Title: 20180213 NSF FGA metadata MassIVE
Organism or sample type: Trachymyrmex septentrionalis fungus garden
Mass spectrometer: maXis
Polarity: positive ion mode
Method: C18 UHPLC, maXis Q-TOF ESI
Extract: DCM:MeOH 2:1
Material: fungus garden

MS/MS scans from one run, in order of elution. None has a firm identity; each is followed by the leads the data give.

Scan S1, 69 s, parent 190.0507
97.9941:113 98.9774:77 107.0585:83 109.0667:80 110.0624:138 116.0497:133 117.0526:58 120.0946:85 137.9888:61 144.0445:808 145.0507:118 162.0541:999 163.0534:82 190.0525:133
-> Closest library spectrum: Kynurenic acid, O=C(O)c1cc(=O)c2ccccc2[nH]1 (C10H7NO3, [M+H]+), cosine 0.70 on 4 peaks; too weak to name it. Candidate ion formulas, none certain: C10H8NO3+, score 0.85. If right, neutral C10H7NO3, [M+H]+. Assuming C10H8NO3+: fragments: 162.0541 C9H8NO2+, 144.0445 C9H6NO+, 116.0497 C8H6N+. Precursor loses CH2O2 to 144.0445, C2H2O3 to 116.0497.

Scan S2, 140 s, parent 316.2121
102.0903:999[C5H12NO+] 102.1267:108[C6H16N+] 102.9636:119 115.0397:200[C5H7O3+] 123.1191:705 128.1092:93 128.1241:159 129.1131:54 135.9989:100 147.0799:104[C10H11O+] 149.0632:176 157.1008:97[C12H13+] 161.1299:98 162.0509:114 166.9942:134 174.9125:82 193.0824:50 209.0771:80 225.1467:132[C13H21O3+ (C3H9NO2 lost)] 270.0402:85 291.1049:108 292.0719:109 292.9152:114 298.1135:78 299.1187:97
-> Likely formula C16H29NO5 ([M+H]+, ion C16H30NO5+). A better scan would help confirm this.
Ranked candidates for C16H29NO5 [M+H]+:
0.09 COC(=O)CCC(=O)OCCN1C(C)(C)CC(O)CC1(C)C
0.03 CC1(C)CC(OC(=O)CCCC(=O)O)CC(C)(C)N1CCO (in silico)
0.88 none of these

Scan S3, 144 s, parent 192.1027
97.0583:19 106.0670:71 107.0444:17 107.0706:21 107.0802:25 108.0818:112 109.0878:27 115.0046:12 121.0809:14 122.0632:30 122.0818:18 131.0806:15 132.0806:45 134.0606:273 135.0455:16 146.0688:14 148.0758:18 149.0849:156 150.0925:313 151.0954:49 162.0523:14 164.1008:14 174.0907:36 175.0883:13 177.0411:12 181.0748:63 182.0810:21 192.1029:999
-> Ion formula C11H14NO2+; adduct and structure open. A better scan would help confirm this.

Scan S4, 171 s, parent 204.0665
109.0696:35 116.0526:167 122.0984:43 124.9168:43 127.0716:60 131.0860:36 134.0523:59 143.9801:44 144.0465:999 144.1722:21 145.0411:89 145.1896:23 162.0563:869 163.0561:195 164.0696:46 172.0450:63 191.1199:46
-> Precursor loses C2H2O to 162.0563, C2H4O2 to 144.0465.

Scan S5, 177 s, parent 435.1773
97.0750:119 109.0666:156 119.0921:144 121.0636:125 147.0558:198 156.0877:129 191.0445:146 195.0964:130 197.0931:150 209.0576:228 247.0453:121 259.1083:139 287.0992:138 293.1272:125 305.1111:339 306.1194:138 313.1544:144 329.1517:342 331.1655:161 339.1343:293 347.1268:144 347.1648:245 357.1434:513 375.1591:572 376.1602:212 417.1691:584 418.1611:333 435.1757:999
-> Precursor loses H2O to 417.1691.

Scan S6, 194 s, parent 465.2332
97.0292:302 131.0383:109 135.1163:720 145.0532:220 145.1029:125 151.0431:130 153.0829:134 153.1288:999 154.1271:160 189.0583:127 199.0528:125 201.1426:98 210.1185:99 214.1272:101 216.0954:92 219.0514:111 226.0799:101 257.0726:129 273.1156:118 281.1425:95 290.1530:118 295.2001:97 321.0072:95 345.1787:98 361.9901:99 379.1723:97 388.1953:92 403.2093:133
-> By mass alone: 135.1163 C10H15+, 97.0292 C5H5O2+.

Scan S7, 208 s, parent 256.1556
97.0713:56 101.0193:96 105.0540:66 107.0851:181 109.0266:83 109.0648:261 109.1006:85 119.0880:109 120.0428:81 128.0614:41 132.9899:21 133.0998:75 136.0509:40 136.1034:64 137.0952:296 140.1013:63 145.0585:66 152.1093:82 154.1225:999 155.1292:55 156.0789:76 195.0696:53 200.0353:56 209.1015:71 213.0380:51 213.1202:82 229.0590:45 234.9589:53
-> Candidate ion formulas, none certain: C13H22NO4+, score 0.32. By mass alone: 109.1006 C8H13+, 107.0851 C8H11+, 105.0540 C4H9O3+.

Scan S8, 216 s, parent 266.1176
105.0693:38 117.0728:55 119.0858:38 124.0759:40 133.0722:44 133.0997:45 145.1013:38 167.9947:50 170.0985:44 178.0736:42 181.0965:37 190.0810:133 191.0856:661[C15H11+ (C2H5NO2 lost)] 192.0905:129 193.0951:89 193.1376:41 201.0696:64[C16H9+ (CH7NO2 lost)] 202.0742:54 203.0367:59 203.0849:124[C16H11+ (CH5NO2 lost)] 204.0850:56 219.0843:473 220.0845:90 229.0759:122 235.0738:38 247.0733:53 249.0917:999[C17H13O2+ (NH3 lost)] 250.0940:139
-> Ion formula C17H16NO2+; adduct and structure open. A better scan would help confirm this.

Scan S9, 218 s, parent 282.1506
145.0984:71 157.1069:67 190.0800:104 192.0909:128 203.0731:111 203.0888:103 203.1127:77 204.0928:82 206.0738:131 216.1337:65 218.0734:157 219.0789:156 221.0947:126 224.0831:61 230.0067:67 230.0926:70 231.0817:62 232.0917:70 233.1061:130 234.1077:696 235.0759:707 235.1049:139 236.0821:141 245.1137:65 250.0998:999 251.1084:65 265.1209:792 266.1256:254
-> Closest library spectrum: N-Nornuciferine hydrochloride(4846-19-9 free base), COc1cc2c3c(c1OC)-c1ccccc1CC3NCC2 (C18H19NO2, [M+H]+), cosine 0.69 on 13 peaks; too weak to name it. Candidate ion formulas, none certain: C18H20NO2+, score 0.57. If right, neutral C18H19NO2, [M+H]+. Assuming C18H20NO2+: assigned ions: 265.1209 C18H17O2+, 221.0947 C16H13O+, 219.0789 C16H11O+.

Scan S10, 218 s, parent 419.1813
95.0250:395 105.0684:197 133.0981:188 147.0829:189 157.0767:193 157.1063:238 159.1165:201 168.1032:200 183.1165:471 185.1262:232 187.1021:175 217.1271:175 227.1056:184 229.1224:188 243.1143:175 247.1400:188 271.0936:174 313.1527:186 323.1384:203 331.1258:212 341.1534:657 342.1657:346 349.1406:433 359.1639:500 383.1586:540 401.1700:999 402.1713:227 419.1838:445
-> Precursor loses H2O to 401.1700, 2 H2O to 383.1586. By mass alone: 159.1165 C12H15+.

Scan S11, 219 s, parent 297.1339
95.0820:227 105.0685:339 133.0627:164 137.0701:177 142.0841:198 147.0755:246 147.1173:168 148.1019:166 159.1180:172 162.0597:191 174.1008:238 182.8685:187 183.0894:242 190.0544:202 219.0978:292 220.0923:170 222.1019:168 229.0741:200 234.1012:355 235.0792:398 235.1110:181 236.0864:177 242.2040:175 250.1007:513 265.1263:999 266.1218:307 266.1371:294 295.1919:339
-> Precursor loses C2H5NO2 to 222.1019. By mass alone: 147.1173 C11H15+, 147.0755 C5H11N2O3+.

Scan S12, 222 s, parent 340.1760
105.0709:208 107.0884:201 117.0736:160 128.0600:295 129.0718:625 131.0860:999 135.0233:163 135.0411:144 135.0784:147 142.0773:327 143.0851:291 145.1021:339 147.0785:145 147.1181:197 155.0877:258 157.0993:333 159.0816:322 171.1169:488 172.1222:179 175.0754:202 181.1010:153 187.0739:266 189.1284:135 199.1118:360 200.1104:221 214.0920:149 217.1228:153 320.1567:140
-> Best ion formula, uncertain: C17H26NO6+.

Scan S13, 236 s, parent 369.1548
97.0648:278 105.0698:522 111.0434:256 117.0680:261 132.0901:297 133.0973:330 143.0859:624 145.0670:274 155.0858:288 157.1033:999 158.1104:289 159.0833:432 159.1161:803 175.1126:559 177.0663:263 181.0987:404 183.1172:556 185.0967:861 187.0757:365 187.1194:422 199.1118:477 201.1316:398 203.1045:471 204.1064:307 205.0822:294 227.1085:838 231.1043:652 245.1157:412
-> Likely formula C18H24O8 ([M+H]+, ion C18H25O8+).

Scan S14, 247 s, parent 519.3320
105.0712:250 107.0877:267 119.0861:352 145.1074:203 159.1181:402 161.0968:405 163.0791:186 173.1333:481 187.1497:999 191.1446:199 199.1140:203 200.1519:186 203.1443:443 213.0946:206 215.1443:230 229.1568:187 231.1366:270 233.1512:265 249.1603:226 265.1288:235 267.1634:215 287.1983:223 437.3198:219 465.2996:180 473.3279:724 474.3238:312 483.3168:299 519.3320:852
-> Best ion formula, uncertain: C30H47O7+.

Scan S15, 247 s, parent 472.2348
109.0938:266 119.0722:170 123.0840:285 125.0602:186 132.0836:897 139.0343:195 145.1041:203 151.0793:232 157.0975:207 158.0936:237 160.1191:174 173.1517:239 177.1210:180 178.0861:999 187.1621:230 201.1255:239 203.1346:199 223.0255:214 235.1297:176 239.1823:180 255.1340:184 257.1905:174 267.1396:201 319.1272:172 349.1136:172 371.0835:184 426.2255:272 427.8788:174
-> By mass alone: 125.0602 C7H9O2+.
